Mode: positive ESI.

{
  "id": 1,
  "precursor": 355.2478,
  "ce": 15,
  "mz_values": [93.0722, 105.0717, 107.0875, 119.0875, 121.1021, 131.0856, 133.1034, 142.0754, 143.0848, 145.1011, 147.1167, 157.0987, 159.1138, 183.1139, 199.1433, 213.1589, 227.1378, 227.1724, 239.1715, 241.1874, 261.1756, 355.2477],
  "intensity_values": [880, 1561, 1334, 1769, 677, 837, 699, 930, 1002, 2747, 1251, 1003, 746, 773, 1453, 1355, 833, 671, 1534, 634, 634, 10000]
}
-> Ion formula probably C20H35O5+. RT 112 s.

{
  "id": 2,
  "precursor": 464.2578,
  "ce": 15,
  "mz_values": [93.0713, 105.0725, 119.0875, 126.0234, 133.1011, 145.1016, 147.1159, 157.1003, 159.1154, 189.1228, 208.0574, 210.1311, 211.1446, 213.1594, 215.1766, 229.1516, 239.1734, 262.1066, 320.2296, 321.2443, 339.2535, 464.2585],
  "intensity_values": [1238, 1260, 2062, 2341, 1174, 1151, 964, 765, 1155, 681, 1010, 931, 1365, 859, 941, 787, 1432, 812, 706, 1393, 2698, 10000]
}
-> Low-mass fragments fit 93.0713 C7H9+. Tentative formulas, best first: C24H38N3O4S+ (score 0.29, explains 100%). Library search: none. RT 112 s.

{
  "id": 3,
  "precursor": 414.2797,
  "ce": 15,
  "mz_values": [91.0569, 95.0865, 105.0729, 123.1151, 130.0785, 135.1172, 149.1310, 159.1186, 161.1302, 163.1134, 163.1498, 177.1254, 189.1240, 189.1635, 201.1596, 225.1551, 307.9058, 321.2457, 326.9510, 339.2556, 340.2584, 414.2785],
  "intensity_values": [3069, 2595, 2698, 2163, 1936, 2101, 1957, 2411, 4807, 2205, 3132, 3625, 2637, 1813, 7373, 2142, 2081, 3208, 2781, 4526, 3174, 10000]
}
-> Low-mass fragments fit 135.1172 C10H15+, 95.0865 C7H11+. No confident formula. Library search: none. RT 112 s.

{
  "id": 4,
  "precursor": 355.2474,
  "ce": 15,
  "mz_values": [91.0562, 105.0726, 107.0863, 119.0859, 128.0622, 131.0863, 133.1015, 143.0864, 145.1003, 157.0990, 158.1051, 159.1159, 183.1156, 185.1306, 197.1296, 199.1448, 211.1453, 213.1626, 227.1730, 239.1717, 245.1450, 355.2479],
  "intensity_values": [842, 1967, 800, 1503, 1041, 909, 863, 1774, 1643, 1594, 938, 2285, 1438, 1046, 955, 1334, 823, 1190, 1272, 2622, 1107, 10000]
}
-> Ion formula probably C20H35O5+. RT 113 s.

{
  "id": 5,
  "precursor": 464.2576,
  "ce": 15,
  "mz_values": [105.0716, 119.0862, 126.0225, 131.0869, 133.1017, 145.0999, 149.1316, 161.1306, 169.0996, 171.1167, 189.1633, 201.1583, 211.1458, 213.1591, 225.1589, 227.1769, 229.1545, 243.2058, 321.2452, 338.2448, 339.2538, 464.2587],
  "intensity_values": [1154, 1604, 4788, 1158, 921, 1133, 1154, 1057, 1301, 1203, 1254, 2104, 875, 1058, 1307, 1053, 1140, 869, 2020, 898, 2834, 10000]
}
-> Tentative formulas, best first: C24H38N3O4S+ (score 0.29, explains 100%). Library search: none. RT 113 s.

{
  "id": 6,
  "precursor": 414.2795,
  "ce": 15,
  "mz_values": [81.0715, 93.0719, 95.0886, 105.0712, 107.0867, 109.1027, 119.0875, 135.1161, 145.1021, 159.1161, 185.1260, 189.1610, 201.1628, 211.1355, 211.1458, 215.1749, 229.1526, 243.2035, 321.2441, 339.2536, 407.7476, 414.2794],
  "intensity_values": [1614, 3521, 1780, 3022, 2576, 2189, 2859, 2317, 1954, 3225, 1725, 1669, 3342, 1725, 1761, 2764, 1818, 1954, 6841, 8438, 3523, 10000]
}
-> Low-mass fragments fit 107.0867 C8H11+. No confident formula. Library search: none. RT 113 s.

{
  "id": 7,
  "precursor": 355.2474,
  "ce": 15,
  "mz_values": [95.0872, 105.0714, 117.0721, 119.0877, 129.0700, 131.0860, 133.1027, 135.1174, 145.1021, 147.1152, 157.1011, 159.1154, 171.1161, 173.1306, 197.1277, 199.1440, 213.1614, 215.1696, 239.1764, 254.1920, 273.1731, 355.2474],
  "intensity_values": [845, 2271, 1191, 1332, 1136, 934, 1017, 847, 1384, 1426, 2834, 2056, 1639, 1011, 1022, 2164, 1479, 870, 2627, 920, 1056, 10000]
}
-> Ion formula probably C20H35O5+. RT 114 s.

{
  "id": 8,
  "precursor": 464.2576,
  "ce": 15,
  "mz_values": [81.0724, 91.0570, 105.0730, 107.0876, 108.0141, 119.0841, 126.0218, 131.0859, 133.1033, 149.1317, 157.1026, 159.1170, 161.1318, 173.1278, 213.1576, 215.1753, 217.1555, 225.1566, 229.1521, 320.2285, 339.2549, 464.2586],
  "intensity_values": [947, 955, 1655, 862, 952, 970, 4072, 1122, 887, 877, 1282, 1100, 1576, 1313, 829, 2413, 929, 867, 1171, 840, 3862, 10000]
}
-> Tentative formulas, best first: C24H38N3O4S+ (score 0.26, explains 88%). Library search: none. RT 114 s.

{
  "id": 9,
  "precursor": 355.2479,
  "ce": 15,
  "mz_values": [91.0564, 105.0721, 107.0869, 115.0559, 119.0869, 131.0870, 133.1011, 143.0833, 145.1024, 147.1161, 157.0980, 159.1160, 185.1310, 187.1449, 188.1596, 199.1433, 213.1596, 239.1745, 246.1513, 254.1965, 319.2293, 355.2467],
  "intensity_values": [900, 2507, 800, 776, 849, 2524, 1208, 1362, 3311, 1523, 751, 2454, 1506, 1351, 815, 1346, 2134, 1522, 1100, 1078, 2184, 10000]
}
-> Ion formula probably C20H35O5+. This scan alone may not settle the call. RT 115 s.

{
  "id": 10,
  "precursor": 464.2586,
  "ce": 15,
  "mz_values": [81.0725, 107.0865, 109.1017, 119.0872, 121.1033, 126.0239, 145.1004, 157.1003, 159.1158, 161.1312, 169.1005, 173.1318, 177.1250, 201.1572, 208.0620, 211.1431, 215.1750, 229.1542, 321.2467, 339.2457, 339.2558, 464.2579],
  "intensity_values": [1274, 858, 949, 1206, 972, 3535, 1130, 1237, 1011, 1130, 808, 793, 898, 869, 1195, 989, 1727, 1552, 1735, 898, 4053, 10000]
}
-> Low-mass fragments fit 109.1017 C8H13+, 107.0865 C8H11+. No confident formula. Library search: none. RT 115 s.

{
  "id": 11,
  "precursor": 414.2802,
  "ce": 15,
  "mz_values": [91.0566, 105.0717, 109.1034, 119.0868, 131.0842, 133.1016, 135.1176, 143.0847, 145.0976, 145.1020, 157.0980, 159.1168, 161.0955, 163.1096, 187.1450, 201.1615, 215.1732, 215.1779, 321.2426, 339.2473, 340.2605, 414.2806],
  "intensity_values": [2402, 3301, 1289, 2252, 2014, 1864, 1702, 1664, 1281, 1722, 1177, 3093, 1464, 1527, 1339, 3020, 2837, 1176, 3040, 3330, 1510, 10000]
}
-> Mass differences fit C2H5NO2 to 339.2473. Low-mass fragments fit 135.1176 C10H15+. No confident formula. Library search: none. RT 115 s.

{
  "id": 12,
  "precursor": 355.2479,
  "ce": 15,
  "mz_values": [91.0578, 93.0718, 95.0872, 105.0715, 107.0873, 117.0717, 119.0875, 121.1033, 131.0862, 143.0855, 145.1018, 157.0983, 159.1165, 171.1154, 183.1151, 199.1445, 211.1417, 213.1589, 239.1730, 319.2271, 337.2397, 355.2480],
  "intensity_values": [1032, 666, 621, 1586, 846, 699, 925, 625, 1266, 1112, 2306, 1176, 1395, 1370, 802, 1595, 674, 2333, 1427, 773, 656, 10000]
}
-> Ion formula probably C20H35O5+. RT 117 s.

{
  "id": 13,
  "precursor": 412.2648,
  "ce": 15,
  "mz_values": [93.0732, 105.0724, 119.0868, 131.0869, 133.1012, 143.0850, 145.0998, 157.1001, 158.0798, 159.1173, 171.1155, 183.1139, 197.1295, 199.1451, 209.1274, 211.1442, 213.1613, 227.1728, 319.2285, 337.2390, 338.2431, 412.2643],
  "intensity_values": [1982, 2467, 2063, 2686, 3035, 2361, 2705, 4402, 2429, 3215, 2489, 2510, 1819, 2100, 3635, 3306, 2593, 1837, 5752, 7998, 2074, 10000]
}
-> No confident formula. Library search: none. RT 118 s.

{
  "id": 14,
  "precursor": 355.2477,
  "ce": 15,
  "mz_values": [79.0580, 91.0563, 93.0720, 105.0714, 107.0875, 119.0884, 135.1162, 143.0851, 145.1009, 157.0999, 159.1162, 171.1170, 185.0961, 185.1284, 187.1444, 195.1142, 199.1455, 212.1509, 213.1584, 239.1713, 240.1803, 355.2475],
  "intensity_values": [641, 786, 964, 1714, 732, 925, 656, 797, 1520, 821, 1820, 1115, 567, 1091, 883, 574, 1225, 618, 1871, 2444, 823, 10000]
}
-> Ion formula C20H35O5+; adduct and structure open. RT 119 s.

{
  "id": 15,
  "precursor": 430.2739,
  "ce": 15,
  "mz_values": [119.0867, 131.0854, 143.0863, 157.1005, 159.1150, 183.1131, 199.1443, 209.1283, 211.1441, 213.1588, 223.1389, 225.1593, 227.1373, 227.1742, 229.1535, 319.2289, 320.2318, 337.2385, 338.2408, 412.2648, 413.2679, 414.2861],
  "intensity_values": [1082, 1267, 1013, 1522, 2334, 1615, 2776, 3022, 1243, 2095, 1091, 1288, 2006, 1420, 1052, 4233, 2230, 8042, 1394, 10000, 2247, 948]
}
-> Mass differences fit H2O to 412.2648. Tentative formulas, best first: C21H40N3O4S+ (score 0.09, explains 100%). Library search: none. RT 119 s.

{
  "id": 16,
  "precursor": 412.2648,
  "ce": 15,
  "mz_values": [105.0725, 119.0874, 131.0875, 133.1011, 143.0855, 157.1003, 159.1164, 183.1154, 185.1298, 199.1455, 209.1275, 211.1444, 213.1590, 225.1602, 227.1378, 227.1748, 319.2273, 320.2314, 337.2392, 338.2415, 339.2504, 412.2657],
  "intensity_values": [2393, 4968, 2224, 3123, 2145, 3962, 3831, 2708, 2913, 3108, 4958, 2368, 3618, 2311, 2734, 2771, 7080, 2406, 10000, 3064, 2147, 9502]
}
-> No confident formula. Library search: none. RT 119 s.

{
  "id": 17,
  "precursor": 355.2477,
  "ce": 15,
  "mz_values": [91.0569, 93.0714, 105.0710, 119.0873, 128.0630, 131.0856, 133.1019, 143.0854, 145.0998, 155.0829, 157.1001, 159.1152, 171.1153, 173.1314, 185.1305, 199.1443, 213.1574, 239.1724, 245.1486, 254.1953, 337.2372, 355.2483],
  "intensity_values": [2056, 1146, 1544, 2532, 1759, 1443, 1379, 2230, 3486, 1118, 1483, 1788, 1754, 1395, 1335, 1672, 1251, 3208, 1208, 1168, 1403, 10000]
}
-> Ion formula probably C20H35O5+. RT 119 s.

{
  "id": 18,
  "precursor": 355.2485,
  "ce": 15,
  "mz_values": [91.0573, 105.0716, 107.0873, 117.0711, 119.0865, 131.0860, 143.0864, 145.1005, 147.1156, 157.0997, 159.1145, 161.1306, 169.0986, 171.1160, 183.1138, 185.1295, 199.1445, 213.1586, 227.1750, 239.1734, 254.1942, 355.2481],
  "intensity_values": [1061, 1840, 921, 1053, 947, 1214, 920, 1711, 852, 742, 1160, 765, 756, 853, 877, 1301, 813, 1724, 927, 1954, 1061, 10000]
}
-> Ion formula probably C20H35O5+. RT 120 s.

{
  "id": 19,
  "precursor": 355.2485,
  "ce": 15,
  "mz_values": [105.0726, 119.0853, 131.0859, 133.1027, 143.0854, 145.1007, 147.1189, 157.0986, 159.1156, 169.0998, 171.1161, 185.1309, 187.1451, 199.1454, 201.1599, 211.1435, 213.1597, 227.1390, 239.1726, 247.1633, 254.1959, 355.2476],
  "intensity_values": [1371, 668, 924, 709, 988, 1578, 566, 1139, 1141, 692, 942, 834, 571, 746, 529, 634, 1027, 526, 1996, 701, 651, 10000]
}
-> Ion formula probably C20H35O5+. RT 121 s.

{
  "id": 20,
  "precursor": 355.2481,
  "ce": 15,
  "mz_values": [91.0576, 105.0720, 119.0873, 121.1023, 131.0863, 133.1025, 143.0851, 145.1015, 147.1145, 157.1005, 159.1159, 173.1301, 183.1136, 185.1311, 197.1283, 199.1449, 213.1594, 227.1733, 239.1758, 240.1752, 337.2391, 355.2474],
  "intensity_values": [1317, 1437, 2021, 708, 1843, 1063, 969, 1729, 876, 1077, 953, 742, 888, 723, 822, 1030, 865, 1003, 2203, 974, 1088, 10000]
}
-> Ion formula probably C20H35O5+. RT 122 s.

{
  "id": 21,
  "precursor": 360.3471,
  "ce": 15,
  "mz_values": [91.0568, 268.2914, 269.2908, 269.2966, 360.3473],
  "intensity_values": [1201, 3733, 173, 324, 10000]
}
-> Ion formula probably C21H46NO3+. This spectrum alone may not be enough to confirm it. RT 123 s.

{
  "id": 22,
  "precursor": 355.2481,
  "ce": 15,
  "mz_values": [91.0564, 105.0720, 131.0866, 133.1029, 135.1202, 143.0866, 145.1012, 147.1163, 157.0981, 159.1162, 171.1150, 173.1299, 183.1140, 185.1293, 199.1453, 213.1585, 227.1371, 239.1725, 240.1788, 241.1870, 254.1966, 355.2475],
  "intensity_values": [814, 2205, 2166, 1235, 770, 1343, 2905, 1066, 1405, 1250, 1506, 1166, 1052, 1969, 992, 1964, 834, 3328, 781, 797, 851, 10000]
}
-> Ion formula probably C20H35O5+. RT 123 s.

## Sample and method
Instrument: Waters SYNAPT G2-S
